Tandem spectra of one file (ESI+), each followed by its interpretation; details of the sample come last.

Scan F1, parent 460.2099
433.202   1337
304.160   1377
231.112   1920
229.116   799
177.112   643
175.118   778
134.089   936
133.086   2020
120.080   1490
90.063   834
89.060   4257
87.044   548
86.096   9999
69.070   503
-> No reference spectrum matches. No confident formula. Small ions: 133.086 C6H13O3+, 120.080 C8H10N+, 89.060 C4H9O2+, 87.044 C4H7O2+, 86.096 C5H12N+, 69.070 C5H9+. Eluted at 9.6 min.

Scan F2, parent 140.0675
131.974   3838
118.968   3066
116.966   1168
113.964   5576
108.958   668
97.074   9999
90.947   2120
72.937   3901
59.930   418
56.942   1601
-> Tentative composition C5H11NNaO2+. This ion alone may not settle the call. Some main peaks are unassigned, so the spectrum may be mixed. Eluted at 9.6 min.

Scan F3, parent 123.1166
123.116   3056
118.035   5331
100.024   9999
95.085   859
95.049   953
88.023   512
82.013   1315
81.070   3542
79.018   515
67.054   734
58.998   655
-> Tentative composition C9H15+. Some main peaks are unassigned, so the spectrum may be mixed. Eluted at 9.8 min.

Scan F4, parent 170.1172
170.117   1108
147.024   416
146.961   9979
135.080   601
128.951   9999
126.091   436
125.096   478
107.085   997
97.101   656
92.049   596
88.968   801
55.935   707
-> The ion is C9H16NO2+. Some main peaks are unassigned, so the spectrum may be mixed. Eluted at 9.8 min.

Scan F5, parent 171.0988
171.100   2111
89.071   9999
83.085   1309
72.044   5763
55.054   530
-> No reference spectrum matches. No confident formula. Eluted at 9.8 min.

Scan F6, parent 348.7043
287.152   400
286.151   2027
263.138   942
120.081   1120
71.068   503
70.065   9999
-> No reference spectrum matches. No confident formula. Small ions: 120.081 C8H10N+, 70.065 C4H8N+. Eluted at 9.9 min.

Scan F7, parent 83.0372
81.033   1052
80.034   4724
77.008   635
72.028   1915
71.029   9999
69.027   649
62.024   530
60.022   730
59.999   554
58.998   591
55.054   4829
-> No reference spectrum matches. No confident formula. Eluted at 9.9 min.

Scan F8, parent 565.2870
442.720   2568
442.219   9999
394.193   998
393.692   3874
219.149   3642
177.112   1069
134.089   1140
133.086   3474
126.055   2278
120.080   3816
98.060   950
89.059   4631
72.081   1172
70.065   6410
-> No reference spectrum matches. No confident formula. Small ions: 133.086 C6H13O3+, 126.055 C6H8NO2+, 120.080 C8H10N+, 98.060 C5H8NO+, 89.059 C4H9O2+, 72.081 C4H10N+, 70.065 C4H8N+. Eluted at 9.9 min.

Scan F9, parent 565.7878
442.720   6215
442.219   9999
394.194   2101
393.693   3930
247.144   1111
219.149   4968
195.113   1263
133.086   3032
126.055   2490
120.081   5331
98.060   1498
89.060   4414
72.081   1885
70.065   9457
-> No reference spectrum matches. No confident formula. Small ions: 133.086 C6H13O3+, 126.055 C6H8NO2+, 120.081 C8H10N+, 98.060 C5H8NO+, 89.060 C4H9O2+, 72.081 C4H10N+, 70.065 C4H8N+. Eluted at 9.9 min.

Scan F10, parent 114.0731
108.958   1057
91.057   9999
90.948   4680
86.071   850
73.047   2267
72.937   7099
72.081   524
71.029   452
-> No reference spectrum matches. No confident formula. Eluted at 10.0 min.

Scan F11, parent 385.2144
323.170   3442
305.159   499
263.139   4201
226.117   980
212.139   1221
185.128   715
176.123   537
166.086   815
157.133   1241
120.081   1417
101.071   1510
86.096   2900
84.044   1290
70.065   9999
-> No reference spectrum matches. No confident formula. Small ions: 157.133 C8H17N2O+, 120.081 C8H10N+, 101.071 C4H9N2O+, 86.096 C5H12N+, 84.044 C4H6NO+, 70.065 C4H8N+. Eluted at 10.0 min.

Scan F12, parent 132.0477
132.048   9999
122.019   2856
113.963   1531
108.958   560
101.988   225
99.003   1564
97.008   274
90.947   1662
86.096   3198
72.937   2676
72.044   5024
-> Tentative composition C5H10NOS+. Eluted at 10.2 min.

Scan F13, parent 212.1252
212.125   6742 [C9H19NNaO3+ (precursor)]
194.115   9999 [C9H17NNaO2+]
150.823   439
99.063   914
87.100   3234
86.096   3280 [C5H12N+]
76.896   433
71.069   729
70.065   1280 [C4H8N+]
-> Tentative composition C9H19NNaO3+. A better scan would help confirm this. Eluted at 10.2 min.

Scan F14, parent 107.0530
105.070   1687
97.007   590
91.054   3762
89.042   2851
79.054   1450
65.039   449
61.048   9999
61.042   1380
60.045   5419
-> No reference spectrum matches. No confident formula. Neutral losses: H2O to 89.042, CH2O2 to 61.048. Eluted at 10.3 min.

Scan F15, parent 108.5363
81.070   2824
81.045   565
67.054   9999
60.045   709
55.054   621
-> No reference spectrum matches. No confident formula. Eluted at 10.3 min.

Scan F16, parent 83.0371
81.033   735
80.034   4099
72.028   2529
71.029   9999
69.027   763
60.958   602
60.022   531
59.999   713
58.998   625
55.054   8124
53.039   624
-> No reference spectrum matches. No confident formula. Small ions: 53.039 C4H5+. Eluted at 10.7 min.

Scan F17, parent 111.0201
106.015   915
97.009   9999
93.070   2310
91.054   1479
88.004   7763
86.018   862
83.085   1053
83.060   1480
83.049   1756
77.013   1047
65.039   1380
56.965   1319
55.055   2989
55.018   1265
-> Tentative composition C4H8KO+. This ion alone may not settle the call. Eluted at 10.9 min.

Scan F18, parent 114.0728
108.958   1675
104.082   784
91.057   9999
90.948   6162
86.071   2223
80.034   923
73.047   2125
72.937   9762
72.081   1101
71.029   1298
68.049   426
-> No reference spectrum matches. No confident formula. Eluted at 11.2 min.

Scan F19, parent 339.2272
339.228   1369 [C18H31N2O4+ (precursor)]
322.201   9999 [C18H28NO4+]
322.162   435
305.175   1730
287.164   593
277.179   446 [C17H25O3+]
276.195   680 [C17H26NO2+]
259.168   568
258.184   817 [C17H24NO+]
-> Tentative composition C18H31N2O4+. Eluted at 11.4 min.

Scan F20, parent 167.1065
167.105   1795 [C10H15O2+ (precursor)]
149.096   1743 [C10H13O+]
143.997   726
125.096   498 [C8H13O+]
124.050   651
121.101   3061 [C9H13+]
120.980   845
107.085   7099 [C8H11+]
102.970   2505
93.070   1133 [C7H9+]
84.960   9999
79.054   443 [C6H7+]
69.070   460 [C5H9+]
-> The ion is C10H15O2+. Eluted at 11.7 min.

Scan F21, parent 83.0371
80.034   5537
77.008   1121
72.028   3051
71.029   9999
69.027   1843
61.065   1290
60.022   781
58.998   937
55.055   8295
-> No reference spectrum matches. No confident formula. Eluted at 12.1 min.

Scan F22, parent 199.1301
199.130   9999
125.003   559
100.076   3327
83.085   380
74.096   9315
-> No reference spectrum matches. No confident formula. Small ions: 74.096 C4H12N+. Eluted at 12.3 min.

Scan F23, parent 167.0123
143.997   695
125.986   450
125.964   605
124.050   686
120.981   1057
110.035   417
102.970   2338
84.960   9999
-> Reads as calcium adduct ion (CaC5H7N2O2+). Eluted at 12.4 min.

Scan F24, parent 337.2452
337.245   9999 [C17H34N2NaO3+ (precursor)]
280.021   267
279.240   5126 [C15H32N2NaO+ from *[N+](C)(C)CCCNC(=O)CCCCCCCCC]
234.205   335 [C12H28NO3+]
234.182   4460 [C13H25NNaO+]
212.201   1566 [C13H26NO+ from *CCCNC(=O)CCCCCCCCC]
146.872   249
126.052   3967 [C4H9NNaO2+]
84.051   214
-> Likely 2-[3-(decanoylamino)propyl-dimethylazaniumyl]acetate, CCCCCCCCCC(=O)NCCC[N+](C)(C)CC(=O)[O-] (C17H34N2O3, [M+Na]+). Eluted at 12.7 min.
Structure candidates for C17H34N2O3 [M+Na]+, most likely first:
2-[3-(decanoylamino)propyl-dimethylazaniumyl]acetate, CCCCCCCCCC(=O)NCCC[N+](C)(C)CC(=O)[O-] 72%
not listed 28%

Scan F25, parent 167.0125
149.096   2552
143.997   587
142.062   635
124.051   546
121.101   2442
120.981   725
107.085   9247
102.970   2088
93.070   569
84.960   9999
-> Reads as calcium adduct ion (CaC5H7N2O2+). A better scan would help confirm this. Eluted at 12.8 min.

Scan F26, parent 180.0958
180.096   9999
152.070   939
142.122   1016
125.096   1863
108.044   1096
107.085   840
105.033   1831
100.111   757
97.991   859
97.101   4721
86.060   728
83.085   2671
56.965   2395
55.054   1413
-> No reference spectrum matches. No confident formula. Small ions: 107.085 C8H11+. Eluted at 12.8 min.

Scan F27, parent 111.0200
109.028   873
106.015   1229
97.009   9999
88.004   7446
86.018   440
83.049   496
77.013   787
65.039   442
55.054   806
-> Tentative composition C4H8KO+. This ion alone may not settle the call. Some main peaks are unassigned, so the spectrum may be mixed. Eluted at 12.9 min.

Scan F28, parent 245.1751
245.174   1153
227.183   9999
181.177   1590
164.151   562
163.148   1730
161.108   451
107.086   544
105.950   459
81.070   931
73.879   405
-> Tentative composition C13H25O4+. Some main peaks are unassigned, so the spectrum may be mixed. Eluted at 13.1 min.

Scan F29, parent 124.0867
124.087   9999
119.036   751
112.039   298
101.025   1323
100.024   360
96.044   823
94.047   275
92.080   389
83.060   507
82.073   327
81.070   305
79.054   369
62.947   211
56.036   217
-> Tentative composition C6H10N3+. This spectrum alone may not be enough to confirm it. Eluted at 13.1 min.

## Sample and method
Source: Homo sapiens
Material: saliva
Method: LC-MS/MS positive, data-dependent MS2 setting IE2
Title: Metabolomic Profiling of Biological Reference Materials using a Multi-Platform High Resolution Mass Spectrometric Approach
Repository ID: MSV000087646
